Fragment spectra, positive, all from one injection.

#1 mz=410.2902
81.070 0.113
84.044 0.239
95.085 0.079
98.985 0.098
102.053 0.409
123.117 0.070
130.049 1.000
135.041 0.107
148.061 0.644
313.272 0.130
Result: C23H40NO5+; most likely C23H39NO5 as [M+H]+. No structure assigned. Class: Carboxylic acids and derivatives. It comes off at 7.4 min.

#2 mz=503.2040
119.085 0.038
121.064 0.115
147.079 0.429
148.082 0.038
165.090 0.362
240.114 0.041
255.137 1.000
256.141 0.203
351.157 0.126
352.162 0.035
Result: Candidate ion formulas, none certain: C28H32NaO7+ (score 0.12, explains 94%). It comes off at 7.1 min.

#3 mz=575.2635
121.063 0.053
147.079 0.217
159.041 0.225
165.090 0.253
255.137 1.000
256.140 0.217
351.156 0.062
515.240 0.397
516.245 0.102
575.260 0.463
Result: Neutral losses: C2H4O2 to 515.240. It comes off at 7.4 min.

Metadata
Source given for the study: food metagenome
Mass spectrometer: maXis
Extract: ethanol
Method: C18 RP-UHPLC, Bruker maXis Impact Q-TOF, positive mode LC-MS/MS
Material: food and beverage
Dataset: Global Foodomics dataset 3500
Accession: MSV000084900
